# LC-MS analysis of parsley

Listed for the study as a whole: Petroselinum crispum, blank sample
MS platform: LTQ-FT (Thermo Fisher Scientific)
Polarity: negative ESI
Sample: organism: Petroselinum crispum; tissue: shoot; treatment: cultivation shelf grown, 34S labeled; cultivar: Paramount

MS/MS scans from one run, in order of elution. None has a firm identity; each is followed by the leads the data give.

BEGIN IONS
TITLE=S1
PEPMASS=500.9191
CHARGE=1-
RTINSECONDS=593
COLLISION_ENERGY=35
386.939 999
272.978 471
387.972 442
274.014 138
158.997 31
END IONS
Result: Reads as inorganic or metal-containing ion.

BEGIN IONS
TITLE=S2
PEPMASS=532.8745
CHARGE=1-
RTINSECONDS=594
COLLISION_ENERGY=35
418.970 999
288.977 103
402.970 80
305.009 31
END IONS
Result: Reads as inorganic or metal-containing ion.

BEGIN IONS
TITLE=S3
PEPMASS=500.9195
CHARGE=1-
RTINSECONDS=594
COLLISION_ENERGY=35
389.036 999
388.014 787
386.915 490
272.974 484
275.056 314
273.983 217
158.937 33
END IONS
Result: Reads as inorganic or metal-containing ion. A better scan would help confirm this.

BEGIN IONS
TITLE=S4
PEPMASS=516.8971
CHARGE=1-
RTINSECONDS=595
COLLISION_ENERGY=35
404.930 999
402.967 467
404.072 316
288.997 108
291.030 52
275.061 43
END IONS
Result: Reads as inorganic or metal-containing ion. A better scan would help confirm this.

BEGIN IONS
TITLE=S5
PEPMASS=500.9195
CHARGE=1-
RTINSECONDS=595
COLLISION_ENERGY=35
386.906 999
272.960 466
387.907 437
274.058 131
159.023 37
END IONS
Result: Reads as inorganic or metal-containing ion. A better scan would help confirm this.

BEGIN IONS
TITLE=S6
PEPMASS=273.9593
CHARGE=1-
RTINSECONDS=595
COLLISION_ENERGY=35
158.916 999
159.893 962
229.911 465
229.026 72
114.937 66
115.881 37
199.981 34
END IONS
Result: Reads as inorganic or metal-containing ion. A better scan would help confirm this.

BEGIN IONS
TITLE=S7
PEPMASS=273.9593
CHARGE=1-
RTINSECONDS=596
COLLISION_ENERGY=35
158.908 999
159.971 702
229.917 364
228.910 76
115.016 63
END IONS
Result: Reads as inorganic or metal-containing ion.

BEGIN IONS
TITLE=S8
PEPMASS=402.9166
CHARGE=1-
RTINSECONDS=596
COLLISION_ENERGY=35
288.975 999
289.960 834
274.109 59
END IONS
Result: Reads as inorganic or metal-containing ion. A better scan would help confirm this.

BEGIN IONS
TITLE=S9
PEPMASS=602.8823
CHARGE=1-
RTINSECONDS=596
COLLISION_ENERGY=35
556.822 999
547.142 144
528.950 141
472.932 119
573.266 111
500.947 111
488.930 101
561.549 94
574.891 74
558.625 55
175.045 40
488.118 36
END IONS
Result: Reads as inorganic or metal-containing ion.

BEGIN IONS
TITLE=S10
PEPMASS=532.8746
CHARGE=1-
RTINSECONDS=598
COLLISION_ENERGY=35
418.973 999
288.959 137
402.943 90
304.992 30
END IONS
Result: Reads as inorganic or metal-containing ion.

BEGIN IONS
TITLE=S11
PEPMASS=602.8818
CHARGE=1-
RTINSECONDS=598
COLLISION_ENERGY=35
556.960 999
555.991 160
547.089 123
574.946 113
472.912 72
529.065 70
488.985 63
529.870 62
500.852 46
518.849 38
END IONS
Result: Reads as inorganic or metal-containing ion.

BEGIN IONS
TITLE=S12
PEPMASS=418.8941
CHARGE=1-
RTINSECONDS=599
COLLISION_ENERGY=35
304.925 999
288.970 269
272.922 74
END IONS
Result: Reads as inorganic or metal-containing ion.

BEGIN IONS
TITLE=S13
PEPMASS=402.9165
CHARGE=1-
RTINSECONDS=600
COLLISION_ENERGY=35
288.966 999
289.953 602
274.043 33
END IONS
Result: Reads as inorganic or metal-containing ion.

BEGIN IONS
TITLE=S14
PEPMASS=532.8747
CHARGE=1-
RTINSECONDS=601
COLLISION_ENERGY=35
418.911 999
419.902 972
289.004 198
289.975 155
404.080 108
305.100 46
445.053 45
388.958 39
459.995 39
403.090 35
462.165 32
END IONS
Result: Reads as inorganic or metal-containing ion.

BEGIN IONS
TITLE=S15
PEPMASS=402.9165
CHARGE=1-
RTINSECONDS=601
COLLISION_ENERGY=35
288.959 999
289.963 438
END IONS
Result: Reads as inorganic or metal-containing ion.

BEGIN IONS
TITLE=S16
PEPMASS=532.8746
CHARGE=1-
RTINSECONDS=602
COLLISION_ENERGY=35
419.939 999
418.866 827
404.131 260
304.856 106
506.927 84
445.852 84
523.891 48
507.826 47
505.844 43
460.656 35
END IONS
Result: Reads as inorganic or metal-containing ion.

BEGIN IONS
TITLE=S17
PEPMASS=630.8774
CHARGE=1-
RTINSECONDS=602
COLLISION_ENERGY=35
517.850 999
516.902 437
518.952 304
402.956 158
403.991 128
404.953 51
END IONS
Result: Reads as inorganic or metal-containing ion.

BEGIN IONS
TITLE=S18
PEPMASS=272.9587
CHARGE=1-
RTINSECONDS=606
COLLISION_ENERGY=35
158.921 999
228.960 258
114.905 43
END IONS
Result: Reads as inorganic or metal-containing ion.

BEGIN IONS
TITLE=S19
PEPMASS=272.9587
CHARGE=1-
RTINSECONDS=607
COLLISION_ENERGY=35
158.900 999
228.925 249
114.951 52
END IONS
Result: Reads as inorganic or metal-containing ion. A better scan would help confirm this.

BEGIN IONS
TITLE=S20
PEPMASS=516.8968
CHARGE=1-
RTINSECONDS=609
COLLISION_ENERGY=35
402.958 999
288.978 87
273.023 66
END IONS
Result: Reads as inorganic or metal-containing ion.

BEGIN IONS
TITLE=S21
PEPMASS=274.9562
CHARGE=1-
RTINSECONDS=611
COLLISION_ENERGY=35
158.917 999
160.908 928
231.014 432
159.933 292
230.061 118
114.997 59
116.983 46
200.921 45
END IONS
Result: Reads as inorganic or metal-containing ion.

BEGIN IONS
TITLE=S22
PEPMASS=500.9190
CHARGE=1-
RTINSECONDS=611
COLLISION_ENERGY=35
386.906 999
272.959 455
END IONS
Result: Reads as inorganic or metal-containing ion.
